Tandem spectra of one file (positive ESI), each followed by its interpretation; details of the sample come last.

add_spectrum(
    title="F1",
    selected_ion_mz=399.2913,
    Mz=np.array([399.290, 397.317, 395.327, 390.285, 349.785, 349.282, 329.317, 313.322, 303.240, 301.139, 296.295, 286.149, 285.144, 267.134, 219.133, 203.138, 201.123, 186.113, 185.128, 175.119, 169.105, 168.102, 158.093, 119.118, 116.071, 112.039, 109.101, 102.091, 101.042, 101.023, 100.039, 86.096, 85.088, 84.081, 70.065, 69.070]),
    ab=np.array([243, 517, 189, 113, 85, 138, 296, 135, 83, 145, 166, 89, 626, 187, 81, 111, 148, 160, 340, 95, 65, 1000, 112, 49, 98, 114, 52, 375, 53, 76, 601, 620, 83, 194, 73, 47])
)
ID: Small ions: 116.071 C5H10NO2+, 112.039 C5H6NO2+, 109.101 C8H13+, 101.023 C4H5O3+, 100.039 C4H6NO2+, 86.096 C5H12N+, 84.081 C5H10N+, 70.065 C4H8N+. Possible markers: 86.096 (leucine or isoleucine immonium), 84.081 (lysine or pipecolate immonium). Formula: undetermined. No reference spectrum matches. It comes off at 12.2 min.

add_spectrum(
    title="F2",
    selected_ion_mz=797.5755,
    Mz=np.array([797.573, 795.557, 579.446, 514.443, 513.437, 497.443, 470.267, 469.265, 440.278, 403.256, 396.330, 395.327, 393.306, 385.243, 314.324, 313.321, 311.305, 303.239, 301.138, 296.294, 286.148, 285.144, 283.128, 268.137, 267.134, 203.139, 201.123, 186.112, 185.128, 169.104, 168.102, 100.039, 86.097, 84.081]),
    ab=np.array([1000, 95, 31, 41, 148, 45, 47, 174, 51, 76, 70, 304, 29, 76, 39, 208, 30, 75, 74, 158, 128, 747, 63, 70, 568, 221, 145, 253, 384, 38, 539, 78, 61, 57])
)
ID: Small ions: 100.039 C4H6NO2+, 86.097 C5H12N+, 84.081 C5H10N+. Formula: undetermined. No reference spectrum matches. It comes off at 12.2 min.

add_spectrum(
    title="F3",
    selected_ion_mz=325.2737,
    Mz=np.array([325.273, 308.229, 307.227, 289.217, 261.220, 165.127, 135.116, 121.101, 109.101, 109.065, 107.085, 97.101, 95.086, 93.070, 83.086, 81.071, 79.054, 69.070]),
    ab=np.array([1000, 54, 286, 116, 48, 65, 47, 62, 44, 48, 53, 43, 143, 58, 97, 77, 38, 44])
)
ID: Best ion formula, uncertain: C20H37O3+. Estimated probability 0.59. It comes off at 12.2 min.
Peaks: 325.273: C20H37O3+ precursor; 261.220: C18H29O+; 165.127: C11H17O+; 135.116: C10H15+; 121.101: C9H13+; 109.101: C8H13+; 109.065: C7H9O+; 107.085: C8H11+; 97.101: C7H13+; 95.086: C7H11+; 93.070: C7H9+; 83.086: C6H11+; 81.071: C6H9+; 79.054: C6H7+; 69.070: C5H9+

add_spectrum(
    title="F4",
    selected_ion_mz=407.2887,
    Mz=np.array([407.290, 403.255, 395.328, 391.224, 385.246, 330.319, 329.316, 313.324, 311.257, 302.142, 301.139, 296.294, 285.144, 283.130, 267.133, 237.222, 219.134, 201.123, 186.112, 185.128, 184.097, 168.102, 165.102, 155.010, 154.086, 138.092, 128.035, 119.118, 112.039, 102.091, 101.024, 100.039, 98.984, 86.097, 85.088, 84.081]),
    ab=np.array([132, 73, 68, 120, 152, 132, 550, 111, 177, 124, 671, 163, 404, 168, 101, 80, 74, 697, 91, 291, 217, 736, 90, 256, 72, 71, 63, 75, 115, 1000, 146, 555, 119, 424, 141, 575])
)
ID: Small ions: 119.118 C5H15N2O+, 112.039 C5H6NO2+, 102.091 C5H12NO+, 101.024 C4H5O3+, 100.039 C4H6NO2+, 86.097 C5H12N+, 84.081 C5H10N+. Possible markers: 86.097 (leucine or isoleucine immonium), 84.081 (lysine or pipecolate immonium). Tentative formulas, best first: C23H39N2O4+ 0.13. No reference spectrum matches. It comes off at 12.3 min.

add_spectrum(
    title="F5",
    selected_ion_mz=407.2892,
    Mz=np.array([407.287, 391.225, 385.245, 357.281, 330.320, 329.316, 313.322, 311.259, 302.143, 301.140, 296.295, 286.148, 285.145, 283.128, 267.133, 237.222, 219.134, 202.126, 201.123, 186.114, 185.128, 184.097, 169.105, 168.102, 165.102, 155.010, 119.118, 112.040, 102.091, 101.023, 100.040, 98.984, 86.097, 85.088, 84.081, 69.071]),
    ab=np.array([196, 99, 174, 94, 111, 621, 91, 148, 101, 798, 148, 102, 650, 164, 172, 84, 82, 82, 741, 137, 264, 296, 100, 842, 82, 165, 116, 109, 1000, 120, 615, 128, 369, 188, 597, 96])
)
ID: Small ions: 165.102 C9H13N2O+, 119.118 C5H15N2O+, 112.040 C5H6NO2+, 102.091 C5H12NO+, 101.023 C4H5O3+, 100.040 C4H6NO2+, 86.097 C5H12N+, 84.081 C5H10N+. Possible markers: 86.097 (leucine or isoleucine immonium), 84.081 (lysine or pipecolate immonium). Formula: undetermined. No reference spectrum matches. It comes off at 12.3 min.

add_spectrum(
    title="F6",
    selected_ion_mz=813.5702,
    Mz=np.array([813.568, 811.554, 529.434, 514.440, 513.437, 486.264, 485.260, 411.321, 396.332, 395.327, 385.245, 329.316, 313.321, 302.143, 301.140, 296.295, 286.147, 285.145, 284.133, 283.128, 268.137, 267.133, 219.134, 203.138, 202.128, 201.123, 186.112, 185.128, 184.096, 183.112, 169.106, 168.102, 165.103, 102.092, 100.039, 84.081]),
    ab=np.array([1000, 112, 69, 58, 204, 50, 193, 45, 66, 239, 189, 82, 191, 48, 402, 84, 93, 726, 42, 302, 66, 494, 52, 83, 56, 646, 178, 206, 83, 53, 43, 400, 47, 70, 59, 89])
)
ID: Small ions: 102.092 C5H12NO+, 100.039 C4H6NO2+, 84.081 C5H10N+. Formula: undetermined. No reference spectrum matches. It comes off at 12.3 min.

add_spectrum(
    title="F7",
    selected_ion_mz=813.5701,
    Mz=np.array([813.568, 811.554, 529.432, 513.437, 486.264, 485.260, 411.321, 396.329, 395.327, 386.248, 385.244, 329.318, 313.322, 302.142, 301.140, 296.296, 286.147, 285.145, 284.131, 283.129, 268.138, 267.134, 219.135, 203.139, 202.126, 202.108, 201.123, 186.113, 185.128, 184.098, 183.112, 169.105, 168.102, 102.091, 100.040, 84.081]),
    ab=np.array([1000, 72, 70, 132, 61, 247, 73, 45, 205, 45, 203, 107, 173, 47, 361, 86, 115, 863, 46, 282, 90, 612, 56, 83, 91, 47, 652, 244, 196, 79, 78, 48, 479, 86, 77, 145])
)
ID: Small ions: 102.091 C5H12NO+, 100.040 C4H6NO2+, 84.081 C5H10N+. Possible markers: 84.081 (lysine or pipecolate immonium). Formula: undetermined. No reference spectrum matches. It comes off at 12.3 min.

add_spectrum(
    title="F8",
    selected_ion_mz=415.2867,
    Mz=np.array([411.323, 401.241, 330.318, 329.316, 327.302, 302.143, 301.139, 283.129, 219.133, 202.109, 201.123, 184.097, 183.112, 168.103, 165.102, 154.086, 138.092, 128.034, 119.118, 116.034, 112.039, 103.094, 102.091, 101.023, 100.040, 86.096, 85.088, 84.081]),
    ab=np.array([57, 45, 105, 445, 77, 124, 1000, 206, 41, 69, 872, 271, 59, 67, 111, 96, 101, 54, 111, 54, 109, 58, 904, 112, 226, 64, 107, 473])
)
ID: Small ions: 154.086 C8H12NO2+, 138.092 C8H12NO+, 128.034 C5H6NO3+, 119.118 C5H15N2O+, 116.034 C4H6NO3+, 112.039 C5H6NO2+, 102.091 C5H12NO+, 101.023 C4H5O3+, 100.040 C4H6NO2+, 86.096 C5H12N+, 84.081 C5H10N+. Possible markers: 84.081 (lysine or pipecolate immonium). Formula: undetermined. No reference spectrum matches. It comes off at 12.3 min.

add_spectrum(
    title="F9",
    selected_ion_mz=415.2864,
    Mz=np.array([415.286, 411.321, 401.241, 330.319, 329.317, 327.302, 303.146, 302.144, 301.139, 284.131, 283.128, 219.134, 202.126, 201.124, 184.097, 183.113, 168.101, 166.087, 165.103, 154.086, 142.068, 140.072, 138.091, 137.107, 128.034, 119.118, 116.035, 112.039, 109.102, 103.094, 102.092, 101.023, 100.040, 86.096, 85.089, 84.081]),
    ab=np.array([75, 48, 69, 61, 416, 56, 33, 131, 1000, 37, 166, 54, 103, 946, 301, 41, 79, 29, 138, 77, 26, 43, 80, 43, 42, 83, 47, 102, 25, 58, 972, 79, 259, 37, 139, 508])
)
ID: Small ions: 165.103 C9H13N2O+, 154.086 C8H12NO2+, 138.091 C8H12NO+, 119.118 C5H15N2O+, 112.039 C5H6NO2+, 102.092 C5H12NO+, 101.023 C4H5O3+, 100.040 C4H6NO2+, 84.081 C5H10N+. Possible markers: 84.081 (lysine or pipecolate immonium). Formula: undetermined. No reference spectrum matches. It comes off at 12.3 min.

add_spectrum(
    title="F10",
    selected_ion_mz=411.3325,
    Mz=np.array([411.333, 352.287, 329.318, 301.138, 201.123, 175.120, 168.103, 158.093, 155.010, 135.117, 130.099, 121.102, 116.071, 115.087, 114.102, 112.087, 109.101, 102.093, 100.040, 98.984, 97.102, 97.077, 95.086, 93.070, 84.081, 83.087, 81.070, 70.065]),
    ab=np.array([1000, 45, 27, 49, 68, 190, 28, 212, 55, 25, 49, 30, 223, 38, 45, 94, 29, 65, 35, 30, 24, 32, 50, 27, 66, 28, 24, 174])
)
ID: Tentatively the lipid FA 16:1 amide of arginine (C22H42N4O3, [M+H]+). Estimated probability 0.58. It comes off at 12.4 min.
Peaks: 411.333: C22H43N4O3+ precursor; 201.123: C9H17N2O3+; 158.093: C6H12N3O2+; 135.117: C10H15+; 121.102: C9H13+; 116.071: C5H10NO2+; 115.087: C5H11N2O+; 114.102: C5H12N3+; 112.087: C5H10N3+; 109.101: C8H13+; 100.040: C4H6NO2+; 97.102: C7H13+; 95.086: C7H11+; 93.070: C7H9+; 84.081: C5H10N+; 81.070: C6H9+; 70.065: C4H8N+

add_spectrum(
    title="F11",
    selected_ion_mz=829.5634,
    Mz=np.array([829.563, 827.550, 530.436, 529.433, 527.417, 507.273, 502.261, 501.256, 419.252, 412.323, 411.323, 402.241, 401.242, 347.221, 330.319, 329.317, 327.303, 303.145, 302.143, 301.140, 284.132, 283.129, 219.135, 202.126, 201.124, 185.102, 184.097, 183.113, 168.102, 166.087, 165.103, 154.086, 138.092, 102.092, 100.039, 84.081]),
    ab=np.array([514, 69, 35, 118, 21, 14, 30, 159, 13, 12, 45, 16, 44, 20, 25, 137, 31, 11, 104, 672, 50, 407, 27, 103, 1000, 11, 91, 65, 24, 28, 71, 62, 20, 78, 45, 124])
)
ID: Ion C41H77N6O11+, likely [M+H]+ of C41H76N6O11; structure open. Estimated probability 0.80. It comes off at 12.4 min.
Structure candidates for C41H76N6O11 [M+H]+, most likely first: CCCCCCCCCCCCCC(=O)NCCCCCN(O)C(=O)CCC(=O)NCCCCCN(O)C(=O)CCC(=O)NCCCCCN(O)C(=O)CCC(=O)O (in silico) (0.14); CC(C)CCCCCCCCCCC(=O)N(O)CCCCCNC(=O)CCC(=O)N(O)CCCCCNC(=O)CCC(=O)N(O)CCCCCNC(=O)CCC(=O)O (in silico) (0.03); none of these (0.83)
Peaks: 829.563: C41H77N6O11+ precursor; 529.433: C28H57N4O5+; 501.256: C22H37N4O9+; 329.317: C19H41N2O2+; 201.124: C9H17N2O3+; 184.097: C9H14NO3+; 183.113: C9H15N2O2+; 165.103: C9H13N2O+; 154.086: C8H12NO2+; 102.092: C5H12NO+; 100.039: C4H6NO2+; 84.081: C5H10N+

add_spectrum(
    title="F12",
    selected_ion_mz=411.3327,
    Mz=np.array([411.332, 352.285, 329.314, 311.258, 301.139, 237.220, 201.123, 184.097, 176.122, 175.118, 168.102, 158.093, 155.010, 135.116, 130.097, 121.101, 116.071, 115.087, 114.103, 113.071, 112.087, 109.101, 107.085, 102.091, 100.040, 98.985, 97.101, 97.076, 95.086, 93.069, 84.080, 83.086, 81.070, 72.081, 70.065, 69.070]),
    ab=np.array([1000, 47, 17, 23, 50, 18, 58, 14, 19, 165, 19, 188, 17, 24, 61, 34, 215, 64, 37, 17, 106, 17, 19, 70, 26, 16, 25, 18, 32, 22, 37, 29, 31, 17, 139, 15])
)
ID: Tentatively the lipid FA 16:1 amide of arginine (C22H42N4O3, [M+H]+). Estimated probability 0.58. It comes off at 12.4 min.
Peaks: 411.332: C22H43N4O3+ precursor; 352.285: C21H38NO3+; 329.314: C19H41N2O2+; 311.258: C19H35O3+; 237.220: C16H29O+; 201.123: C9H17N2O3+; 184.097: C9H14NO3+; 175.118: C6H15N4O2+; 168.102: C9H14NO2+; 158.093: C6H12N3O2+; 135.116: C10H15+; 130.097: C5H12N3O+; 121.101: C9H13+; 116.071: C5H10NO2+; 115.087: C5H11N2O+; 114.103: C5H12N3+; 113.071: C5H9N2O+; 112.087: C5H10N3+; 109.101: C8H13+; 107.085: C8H11+; 102.091: C5H12NO+; 100.040: C4H6NO2+; 97.101: C7H13+; 97.076: C5H9N2+; 95.086: C7H11+; 93.069: C7H9+; 84.080: C5H10N+; 83.086: C6H11+; 81.070: C6H9+; 72.081: C4H10N+; 70.065: C4H8N+; 69.070: C5H9+

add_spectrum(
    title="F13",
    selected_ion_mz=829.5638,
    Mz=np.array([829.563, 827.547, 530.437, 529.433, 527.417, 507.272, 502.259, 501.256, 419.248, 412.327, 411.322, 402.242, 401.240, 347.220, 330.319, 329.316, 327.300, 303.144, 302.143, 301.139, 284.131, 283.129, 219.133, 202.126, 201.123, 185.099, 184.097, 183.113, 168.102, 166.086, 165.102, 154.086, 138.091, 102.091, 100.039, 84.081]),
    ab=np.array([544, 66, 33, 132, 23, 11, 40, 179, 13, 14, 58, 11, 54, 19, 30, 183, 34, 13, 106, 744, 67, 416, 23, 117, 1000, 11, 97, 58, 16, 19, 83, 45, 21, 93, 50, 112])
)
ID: Ion C41H77N6O11+, likely [M+H]+ of C41H76N6O11; structure open. Estimated probability 0.80. It comes off at 12.4 min.
Structure candidates for C41H76N6O11 [M+H]+, most likely first: CCCCCCCCCCCCCC(=O)NCCCCCN(O)C(=O)CCC(=O)NCCCCCN(O)C(=O)CCC(=O)NCCCCCN(O)C(=O)CCC(=O)O (in silico) (0.14); CC(C)CCCCCCCCCCC(=O)N(O)CCCCCNC(=O)CCC(=O)N(O)CCCCCNC(=O)CCC(=O)N(O)CCCCCNC(=O)CCC(=O)O (in silico) (0.03); none of these (0.83)
Peaks: 829.563: C41H77N6O11+ precursor; 529.433: C28H57N4O5+; 501.256: C22H37N4O9+; 329.316: C19H41N2O2+; 301.139: C13H21N2O6+; 201.123: C9H17N2O3+; 184.097: C9H14NO3+; 183.113: C9H15N2O2+; 165.102: C9H13N2O+; 154.086: C8H12NO2+; 102.091: C5H12NO+; 100.039: C4H6NO2+; 84.081: C5H10N+

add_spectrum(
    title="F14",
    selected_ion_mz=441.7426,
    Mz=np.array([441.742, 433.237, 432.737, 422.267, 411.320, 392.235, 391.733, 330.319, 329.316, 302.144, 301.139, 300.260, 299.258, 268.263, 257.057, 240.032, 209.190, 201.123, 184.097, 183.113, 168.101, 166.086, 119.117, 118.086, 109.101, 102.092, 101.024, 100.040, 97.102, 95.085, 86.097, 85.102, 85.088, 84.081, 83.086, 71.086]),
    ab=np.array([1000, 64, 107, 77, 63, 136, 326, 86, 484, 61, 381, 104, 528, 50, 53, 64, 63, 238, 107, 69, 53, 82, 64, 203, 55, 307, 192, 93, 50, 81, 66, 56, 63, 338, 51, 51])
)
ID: Small ions: 119.117 C5H15N2O+, 118.086 C5H12NO2+, 109.101 C8H13+, 102.092 C5H12NO+, 101.024 C4H5O3+, 100.040 C4H6NO2+, 97.102 C7H13+, 95.085 C7H11+, 86.097 C5H12N+, 84.081 C5H10N+, 83.086 C6H11+, 71.086 C5H11+. Possible markers: 84.081 (lysine or pipecolate immonium). Formula: undetermined. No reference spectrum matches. It comes off at 12.4 min.

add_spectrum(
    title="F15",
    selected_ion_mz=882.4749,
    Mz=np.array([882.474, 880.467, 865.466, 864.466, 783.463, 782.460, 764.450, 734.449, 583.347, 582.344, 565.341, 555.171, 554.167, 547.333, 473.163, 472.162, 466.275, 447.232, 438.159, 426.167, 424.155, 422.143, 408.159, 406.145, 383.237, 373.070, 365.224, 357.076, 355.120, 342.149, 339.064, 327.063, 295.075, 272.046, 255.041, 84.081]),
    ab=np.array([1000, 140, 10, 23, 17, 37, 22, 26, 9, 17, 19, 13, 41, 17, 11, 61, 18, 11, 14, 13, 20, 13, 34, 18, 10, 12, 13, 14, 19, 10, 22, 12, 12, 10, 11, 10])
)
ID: Neutral losses: H2O to 864.466. Small ions: 84.081 C5H10N+. Formula: undetermined. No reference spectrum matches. It comes off at 12.4 min.

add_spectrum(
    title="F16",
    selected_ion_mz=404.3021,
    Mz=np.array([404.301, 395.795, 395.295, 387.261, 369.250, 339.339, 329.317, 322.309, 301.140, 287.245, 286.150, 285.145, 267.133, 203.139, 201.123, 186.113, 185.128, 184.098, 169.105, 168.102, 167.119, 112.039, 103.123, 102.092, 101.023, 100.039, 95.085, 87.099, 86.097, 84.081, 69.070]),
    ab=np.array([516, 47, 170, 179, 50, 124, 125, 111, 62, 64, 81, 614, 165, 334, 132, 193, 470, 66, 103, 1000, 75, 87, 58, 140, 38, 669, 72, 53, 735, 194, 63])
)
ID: Small ions: 167.119 C9H15N2O+, 112.039 C5H6NO2+, 103.123 C5H15N2+, 100.039 C4H6NO2+, 95.085 C7H11+, 86.097 C5H12N+, 84.081 C5H10N+, 69.070 C5H9+. Possible markers: 86.097 (leucine or isoleucine immonium), 84.081 (lysine or pipecolate immonium). Formula: undetermined. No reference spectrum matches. It comes off at 12.4 min.

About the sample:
Listed for the study as a whole: Burkholderia thailandensis E264, Vibrio coralliilyticus, Pseudoalteromonas
MS platform: impact II
Preparation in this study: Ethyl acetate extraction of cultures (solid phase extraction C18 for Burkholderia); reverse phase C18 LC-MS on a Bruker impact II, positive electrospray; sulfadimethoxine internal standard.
Sample metadata: extract: dried (lyophilized) material; material: bacterial culture from coral isolate
